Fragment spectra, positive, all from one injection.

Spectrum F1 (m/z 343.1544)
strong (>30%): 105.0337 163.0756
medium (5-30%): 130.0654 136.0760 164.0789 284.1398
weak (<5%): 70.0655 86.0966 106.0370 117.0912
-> [M+H]+ of C20H22O5; a weak lead is Di(propylene glycol) dibenzoate, CC(COCC(C)OC(=O)c1ccccc1)OC(=O)c1ccccc1 or something close to it. A better scan would help confirm this. It comes off at 1.0 min.
Chance of each structure for C20H22O5 [M+H]+: 39% Di(propylene glycol) dibenzoate, CC(COCC(C)OC(=O)c1ccccc1)OC(=O)c1ccccc1; 23% 2-(2-benzoyloxypropoxy)propyl benzoate, CC(COC(=O)c1ccccc1)OCC(C)OC(=O)c1ccccc1; 9% 3-(3-benzoyloxypropoxy)propyl benzoate, O=C(OCCCOCCCOC(=O)c1ccccc1)c1ccccc1; 3% 3-(2-benzoyloxypropoxy)propyl benzoate, CC(COCCCOC(=O)c1ccccc1)OC(=O)c1ccccc1; 26% other
Assigned peaks: 163.0756 = C10H11O2+; 117.0912 = C6H13O2+; 105.0337 = C7H5O+

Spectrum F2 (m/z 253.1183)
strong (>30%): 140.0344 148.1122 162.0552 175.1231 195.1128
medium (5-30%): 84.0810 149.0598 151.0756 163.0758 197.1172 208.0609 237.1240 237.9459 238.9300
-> Best ion formula, uncertain: C12H17N2O4+. It comes off at 0.8 min.
Assigned peaks: 208.0609 = C10H10NO4+ loss of C2H7N; 195.1128 = C10H15N2O2+ loss of C2H2O2; 175.1231 = C11H15N2+ loss of CH2O4; 163.0758 = C10H11O2+ loss of C2H6N2O2; 162.0552 = C9H8NO2+ loss of C3H9NO2; 151.0756 = C9H11O2+; 149.0598 = C9H9O2+; 148.1122 = C10H14N+; 140.0344 = C6H6NO3+; 84.0810 = C5H10N+

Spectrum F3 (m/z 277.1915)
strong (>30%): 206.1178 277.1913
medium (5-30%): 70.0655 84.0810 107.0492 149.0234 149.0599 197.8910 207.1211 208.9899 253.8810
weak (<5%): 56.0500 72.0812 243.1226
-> Likely formula C16H24N2O2 ([M+H]+, ion C16H25N2O2+). A better scan would help confirm this. It comes off at 1.1 min.
Chance of each structure for C16H24N2O2 [M+H]+: 19% O=C(CCc1ccc(O)cc1)NCCCN1CCCC1 (in silico); 81% other
Assigned peaks: 277.1913 = C16H25N2O2+ precursor; 206.1178 = C12H16NO2+ loss of C4H9N; 149.0599 = C9H9O2+; 107.0492 = C7H7O+; 84.0810 = C5H10N+; 72.0812 = C4H10N+; 70.0655 = C4H8N+

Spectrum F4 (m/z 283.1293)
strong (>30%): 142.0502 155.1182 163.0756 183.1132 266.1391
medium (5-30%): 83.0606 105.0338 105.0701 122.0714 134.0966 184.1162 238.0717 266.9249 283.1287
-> Best ion formula, uncertain: C13H19N2O5+. This ion alone may not settle the call. It comes off at 1.0 min.
Assigned peaks: 283.1287 = C13H19N2O5+ precursor; 238.0717 = C11H12NO5+ loss of C2H7N; 183.1132 = C9H15N2O2+; 163.0756 = C10H11O2+; 155.1182 = C8H15N2O+; 142.0502 = C6H8NO3+; 134.0966 = C9H12N+; 105.0701 = C8H9+; 105.0338 = C7H5O+; 83.0606 = C4H7N2+

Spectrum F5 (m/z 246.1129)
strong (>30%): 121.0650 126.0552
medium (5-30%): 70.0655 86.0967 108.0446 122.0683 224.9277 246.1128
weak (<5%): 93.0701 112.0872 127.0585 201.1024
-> Best ion formula, uncertain: C14H16NO3+. It comes off at 0.9 min.
Assigned peaks: 246.1128 = C14H16NO3+ precursor; 126.0552 = C6H8NO2+; 121.0650 = C8H9O+; 108.0446 = C6H6NO+; 93.0701 = C7H9+; 70.0655 = C4H8N+

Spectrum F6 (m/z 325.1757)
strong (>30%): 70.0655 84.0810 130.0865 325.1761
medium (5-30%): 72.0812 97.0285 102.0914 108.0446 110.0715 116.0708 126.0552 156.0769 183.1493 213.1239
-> Best ion formula, uncertain: C16H25N2O5+. This ion alone may not settle the call. It comes off at 0.8 min.
Assigned peaks: 325.1761 = C16H25N2O5+ precursor; 213.1239 = C10H17N2O3+; 183.1493 = C10H19N2O+; 130.0865 = C6H12NO2+; 126.0552 = C6H8NO2+; 116.0708 = C5H10NO2+; 108.0446 = C6H6NO+; 102.0914 = C5H12NO+; 97.0285 = C5H5O2+; 84.0810 = C5H10N+; 72.0812 = C4H10N+; 70.0655 = C4H8N+

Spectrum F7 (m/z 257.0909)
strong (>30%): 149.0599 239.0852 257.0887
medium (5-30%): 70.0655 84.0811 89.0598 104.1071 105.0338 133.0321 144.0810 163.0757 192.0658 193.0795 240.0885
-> Best ion formula, uncertain: C12H14N2NaO3+. This ion alone may not settle the call. It comes off at 1.0 min.
Assigned peaks: 257.0887 = C12H14N2NaO3+ precursor; 192.0658 = C10H10NO3+ loss of C2H4NNa; 163.0757 = C10H11O2+ loss of C2H3N2NaO; 149.0599 = C9H9O2+; 144.0810 = C10H10N+; 105.0338 = C7H5O+; 84.0811 = C5H10N+; 70.0655 = C4H8N+

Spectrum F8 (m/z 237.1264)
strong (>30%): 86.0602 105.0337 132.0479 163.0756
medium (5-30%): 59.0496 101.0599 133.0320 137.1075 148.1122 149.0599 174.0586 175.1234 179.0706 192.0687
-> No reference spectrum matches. No formula scored well. Neutral losses: C2H7N to 192.0687. By mass alone: 101.0599 C5H9O2+, 86.0602 C4H8NO+, 59.0496 C3H7O+. It comes off at 0.8 min.

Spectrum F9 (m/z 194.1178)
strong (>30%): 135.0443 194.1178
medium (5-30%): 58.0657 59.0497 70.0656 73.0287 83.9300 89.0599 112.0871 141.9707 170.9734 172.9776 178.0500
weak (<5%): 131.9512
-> Likely formula C11H15NO2 ([M+H]+, ion C11H16NO2+). It comes off at 1.0 min.
Assigned peaks: 194.1178 = C11H16NO2+ precursor; 135.0443 = C8H7O2+ loss of C3H9N; 73.0287 = C3H5O2+; 70.0656 = C4H8N+; 59.0497 = C3H7O+; 58.0657 = C3H8N+

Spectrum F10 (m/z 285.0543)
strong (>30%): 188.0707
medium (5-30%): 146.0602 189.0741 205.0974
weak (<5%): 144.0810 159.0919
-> Likely 3-(1H-indol-3-yl)-2-(sulfoamino)propanoic acid, O=C(O)C(Cc1c[nH]c2ccccc12)NS(=O)(=O)O (C11H12N2O5S, [M+H]+). It comes off at 0.7 min.
Chance of each structure for C11H12N2O5S [M+H]+: 71% 3-(1H-indol-3-yl)-2-(sulfoamino)propanoic acid, O=C(O)C(Cc1c[nH]c2ccccc12)NS(=O)(=O)O; 29% other
Assigned peaks: 205.0974 = C11H13N2O2+ (*NC(Cc1c[nH]c2ccccc12)C(=O)O); 188.0707 = C11H10NO2+ (*C(Cc1c[nH]c2ccccc12)C(=O)O); 159.0919 = C10H11N2+ tryptophan immonium; 146.0602 = C9H8NO+

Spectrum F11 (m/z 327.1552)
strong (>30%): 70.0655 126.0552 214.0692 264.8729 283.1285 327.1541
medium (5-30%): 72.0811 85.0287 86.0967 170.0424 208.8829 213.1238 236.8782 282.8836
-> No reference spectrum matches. No formula scored well. By mass alone: 126.0552 C6H8NO2+, 86.0967 C5H12N+, 85.0287 C4H5O2+, 72.0811 C4H10N+, 70.0655 C4H8N+. It comes off at 1.1 min.

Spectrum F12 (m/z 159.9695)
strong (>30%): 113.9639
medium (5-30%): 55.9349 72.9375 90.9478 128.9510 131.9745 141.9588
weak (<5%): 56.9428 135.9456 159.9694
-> Reads as inorganic or metal-containing ion. It comes off at 1.1 min.

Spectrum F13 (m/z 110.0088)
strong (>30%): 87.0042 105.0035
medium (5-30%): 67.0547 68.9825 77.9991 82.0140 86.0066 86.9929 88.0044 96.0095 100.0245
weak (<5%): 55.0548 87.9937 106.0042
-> Reads as magnesium adduct ion (MgC3H4NO2+). It comes off at 0.9 min.

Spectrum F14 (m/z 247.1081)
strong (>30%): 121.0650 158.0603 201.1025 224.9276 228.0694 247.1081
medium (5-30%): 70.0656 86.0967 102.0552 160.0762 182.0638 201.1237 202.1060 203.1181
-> Likely formula C13H14N2O3 ([M+H]+, ion C13H15N2O3+). It comes off at 1.0 min.
Assigned peaks: 247.1081 = C13H15N2O3+ precursor; 203.1181 = C12H15N2O+ loss of CO2; 201.1025 = C12H13N2O+ loss of CH2O2; 160.0762 = C10H10NO+ loss of C3H5NO2; 158.0603 = C10H8NO+ loss of C3H7NO2; 121.0650 = C8H9O+; 102.0552 = C4H8NO2+; 70.0656 = C4H8N+

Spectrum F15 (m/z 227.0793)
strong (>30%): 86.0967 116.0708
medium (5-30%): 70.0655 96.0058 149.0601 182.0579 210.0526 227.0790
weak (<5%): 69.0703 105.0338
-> [M+Na]+ of C11H12N2O2; best candidate, uncertain: Tryptophan, NC(Cc1c[nH]c2ccccc12)C(=O)O. It comes off at 1.0 min.
Chance of each structure for C11H12N2O2 [M+Na]+: 57% Tryptophan, NC(Cc1c[nH]c2ccccc12)C(=O)O; 43% other
Assigned peaks: 227.0790 = C11H12N2NaO2+ precursor; 210.0526 = C11H9NNaO2+ loss of NH3; 182.0579 = C10H9NNaO+ loss of CH3NO; 149.0601 = C9H9O2+ loss of C2H3N2Na; 116.0708 = C5H10NO2+; 96.0058 = C2H3NNaO2+; 70.0655 = C4H8N+

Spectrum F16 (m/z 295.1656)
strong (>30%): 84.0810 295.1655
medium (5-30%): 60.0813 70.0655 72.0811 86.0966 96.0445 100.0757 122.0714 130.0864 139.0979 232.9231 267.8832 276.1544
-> Likely formula C15H22N2O4 ([M+H]+, ion C15H23N2O4+). It comes off at 0.7 min.
Assigned peaks: 295.1655 = C15H23N2O4+ precursor; 130.0864 = C6H12NO2+; 100.0757 = C5H10NO+; 96.0445 = C5H6NO+; 86.0966 = C5H12N+; 84.0810 = C5H10N+; 72.0811 = C4H10N+; 70.0655 = C4H8N+; 60.0813 = C3H10N+

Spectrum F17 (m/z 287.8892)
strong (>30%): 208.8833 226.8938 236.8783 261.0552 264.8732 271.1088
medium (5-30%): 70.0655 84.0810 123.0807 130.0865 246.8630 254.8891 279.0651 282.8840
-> Reads as inorganic or metal-containing ion. A better scan would help confirm this. It comes off at 1.0 min.

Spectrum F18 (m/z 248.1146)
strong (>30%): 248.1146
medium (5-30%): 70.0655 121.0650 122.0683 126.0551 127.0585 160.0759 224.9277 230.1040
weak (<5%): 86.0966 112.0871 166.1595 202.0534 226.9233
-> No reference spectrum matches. No formula scored well. Neutral losses: H2O to 230.1040. By mass alone: 126.0551 C6H8NO2+, 112.0871 C5H10N3+, 86.0966 C5H12N+, 70.0655 C4H8N+. It comes off at 0.9 min.

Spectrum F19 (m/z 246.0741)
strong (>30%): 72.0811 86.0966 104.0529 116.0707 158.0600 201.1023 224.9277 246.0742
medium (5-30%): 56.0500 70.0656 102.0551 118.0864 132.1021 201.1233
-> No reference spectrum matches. No formula scored well. By mass alone: 132.1021 C6H14NO2+, 118.0864 C5H12NO2+, 116.0707 C5H10NO2+, 102.0551 C4H8NO2+, 86.0966 C5H12N+, 72.0811 C4H10N+, 70.0656 C4H8N+, 56.0500 C3H6N+. It comes off at 0.7 min.

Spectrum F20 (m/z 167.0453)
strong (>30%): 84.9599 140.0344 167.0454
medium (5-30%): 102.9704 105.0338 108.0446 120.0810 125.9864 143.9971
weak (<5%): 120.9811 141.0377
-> Likely formula C7H6N2O3 ([M+H]+, ion C7H7N2O3+). Some main peaks are unassigned, so the spectrum may be mixed. It comes off at 0.8 min.

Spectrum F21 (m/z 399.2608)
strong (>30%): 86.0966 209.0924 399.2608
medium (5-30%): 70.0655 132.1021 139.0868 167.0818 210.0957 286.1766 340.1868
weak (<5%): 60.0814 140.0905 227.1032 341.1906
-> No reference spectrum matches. Formula candidates: C19H35N4O5+ (91% of fragment height). Neutral losses: C3H9N to 340.1868. By mass alone: 167.0818 C8H11N2O2+, 139.0868 C7H11N2O+, 132.1021 C6H14NO2+, 86.0966 C5H12N+, 70.0655 C4H8N+, 60.0814 C3H10N+. It comes off at 1.1 min.

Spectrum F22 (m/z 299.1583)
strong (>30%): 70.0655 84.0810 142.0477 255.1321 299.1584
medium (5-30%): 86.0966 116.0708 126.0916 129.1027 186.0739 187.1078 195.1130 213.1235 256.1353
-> Best ion formula, uncertain: C12H24N2NaO5+. This ion alone may not settle the call. It comes off at 0.8 min.
Assigned peaks: 299.1584 = C12H24N2NaO5+ precursor; 255.1321 = C10H20N2NaO4+ loss of C2H4O; 213.1235 = C10H17N2O3+ loss of C2H7NaO2; 195.1130 = C10H15N2O2+; 187.1078 = C8H15N2O3+; 186.0739 = C6H13NNaO4+; 142.0477 = C4H9NNaO3+; 129.1027 = C6H13N2O+; 126.0916 = C7H12NO+; 116.0708 = C5H10NO2+; 86.0966 = C5H12N+; 84.0810 = C5H10N+; 70.0655 = C4H8N+

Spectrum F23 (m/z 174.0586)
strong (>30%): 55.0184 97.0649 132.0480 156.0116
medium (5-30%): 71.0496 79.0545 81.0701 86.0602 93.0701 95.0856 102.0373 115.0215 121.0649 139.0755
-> Best ion formula, uncertain: C7H12NO2S+. It comes off at 0.8 min.
Chance of each structure: 28% 3-(2-acetamidoethylsulfanyl)propanoic acid, CC(=O)NCCSCCC(=O)O as [M+H-H2O]+; 10% S-(2-acetamidoethyl) prop-2-enethioate, C=CC(=O)SCCNC(C)=O as [M+H]+; 3% CC(=O)NCCSC(=O)C(C)O as [M+H-H2O]+ (in silico); 59% other
Assigned peaks: 132.0480 = C5H10NOS+ loss of C2H2O; 115.0215 = C5H7OS+ loss of C2H5NO; 102.0373 = C4H8NS+ loss of C3H4O2; 97.0649 = C6H9O+ loss of CH3NOS; 95.0856 = C7H11+ loss of HNO2S; 93.0701 = C7H9+ loss of H3NO2S; 86.0602 = C4H8NO+ loss of C3H4OS; 81.0701 = C6H9+ loss of CH3NO2S; 79.0545 = C6H7+ loss of CH5NO2S; 71.0496 = C4H7O+; 55.0184 = C3H3O+

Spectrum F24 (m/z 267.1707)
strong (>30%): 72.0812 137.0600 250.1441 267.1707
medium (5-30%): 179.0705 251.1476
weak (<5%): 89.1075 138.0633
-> Likely COc1cc(CCC(=O)NCCCCN)ccc1O (C14H22N2O3, [M+H]+). Likely class: Phenols. It comes off at 0.9 min.
Chance of each structure for C14H22N2O3 [M+H]+: 76% COc1cc(CCC(=O)NCCCCN)ccc1O; 24% other
Assigned peaks: 267.1707 = C14H23N2O3+ precursor; 250.1441 = C14H20NO3+ loss of NH3; 179.0705 = C10H11O3+ (*C(=O)CCc1ccc(O)c(OC)c1); 137.0600 = C8H9O2+ (*Cc1ccc(O)c(OC)c1); 72.0812 = C4H10N+ (*CCCCN)

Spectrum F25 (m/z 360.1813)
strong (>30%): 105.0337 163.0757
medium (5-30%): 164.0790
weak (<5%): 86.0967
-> [M+NH4]+ of C20H22O5; best candidate, uncertain: Di(propylene glycol) dibenzoate, CC(COCC(C)OC(=O)c1ccccc1)OC(=O)c1ccccc1. Likely class: Benzene and substituted derivatives. It comes off at 1.0 min.
Chance of each structure for C20H22O5 [M+NH4]+: 63% Di(propylene glycol) dibenzoate, CC(COCC(C)OC(=O)c1ccccc1)OC(=O)c1ccccc1; 14% 2-(2-benzoyloxypropoxy)propyl benzoate, CC(COC(=O)c1ccccc1)OCC(C)OC(=O)c1ccccc1; 6% 2-(1-benzoyloxypropan-2-yloxy)propyl benzoate, CC(COC(=O)c1ccccc1)OC(C)COC(=O)c1ccccc1; 4% 3-(3-benzoyloxypropoxy)propyl benzoate, O=C(OCCCOCCCOC(=O)c1ccccc1)c1ccccc1; 13% other
Assigned peaks: 163.0757 = C10H11O2+; 105.0337 = C7H5O+

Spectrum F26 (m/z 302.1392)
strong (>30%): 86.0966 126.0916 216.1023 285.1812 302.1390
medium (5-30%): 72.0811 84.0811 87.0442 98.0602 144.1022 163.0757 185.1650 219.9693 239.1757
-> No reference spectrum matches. No formula scored well. By mass alone: 144.1022 C7H14NO2+, 126.0916 C7H12NO+, 98.0602 C5H8NO+, 87.0442 C4H7O2+, 86.0966 C5H12N+, 84.0811 C5H10N+, 72.0811 C4H10N+. It comes off at 0.8 min.

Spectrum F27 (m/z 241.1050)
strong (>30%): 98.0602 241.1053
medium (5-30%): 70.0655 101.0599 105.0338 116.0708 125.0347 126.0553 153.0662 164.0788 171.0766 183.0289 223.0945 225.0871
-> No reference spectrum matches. Formula candidates: C8H13N6O3+ (63% of fragment height). Neutral losses: H2O to 223.0945. By mass alone: 171.0766 C7H11N2O3+, 116.0708 C5H10NO2+, 101.0599 C5H9O2+, 98.0602 C5H8NO+, 70.0655 C4H8N+. It comes off at 0.9 min.

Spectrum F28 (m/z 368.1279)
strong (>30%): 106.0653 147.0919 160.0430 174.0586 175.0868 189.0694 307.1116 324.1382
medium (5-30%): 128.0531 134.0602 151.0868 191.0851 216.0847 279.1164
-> [M+H]+ of C16H21N3O5S; a weak lead is CC1(C)SC(C(NC(=O)C(N)c2ccccc2)C(=O)O)NC1C(=O)O or something close to it. Likely class: Carboxylic acids and derivatives. It comes off at 1.1 min.
Chance of each structure for C16H21N3O5S [M+H]+: 60% CC1(C)SC(C(NC(=O)C(N)c2ccccc2)C(=O)O)NC1C(=O)O; 40% other
Assigned peaks: 324.1382 = C15H22N3O3S+ loss of CO2; 307.1116 = C15H19N2O3S+ loss of CH3NO2; 279.1164 = C14H19N2O2S+ loss of C2H3NO3; 216.0847 = C13H14NS+; 175.0868 = C10H11N2O+; 174.0586 = C7H12NO2S+; 160.0430 = C6H10NO2S+; 151.0868 = C8H11N2O+; 147.0919 = C9H11N2+; 134.0602 = C8H8NO+; 128.0531 = C6H10NS+; 106.0653 = C7H8N+

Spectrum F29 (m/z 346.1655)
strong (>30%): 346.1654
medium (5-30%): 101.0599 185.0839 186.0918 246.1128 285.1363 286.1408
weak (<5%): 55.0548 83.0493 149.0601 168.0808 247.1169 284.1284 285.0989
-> Best ion formula, uncertain: C19H24NO5+. A better scan would help confirm this. It comes off at 1.0 min.
Assigned peaks: 346.1654 = C19H24NO5+ precursor; 285.1363 = C17H19NO3+•; 284.1284 = C17H18NO3+ loss of C2H6O2; 246.1128 = C14H16NO3+; 186.0918 = C12H12NO+; 185.0839 = C12H11NO+•; 168.0808 = C12H10N+; 149.0601 = C9H9O2+; 101.0599 = C5H9O2+; 83.0493 = C5H7O+; 55.0548 = C4H7+

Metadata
Organism or sample type: Mus musculus
Mass spectrometer: Q Exactive
Study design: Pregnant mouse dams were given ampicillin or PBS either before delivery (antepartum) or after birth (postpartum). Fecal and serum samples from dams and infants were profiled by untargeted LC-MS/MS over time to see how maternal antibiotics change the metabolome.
Method: C18 positive mode DDA Q Exactive
Material: feces
Title: Maternal Infant Mouse Antibiotics
Repository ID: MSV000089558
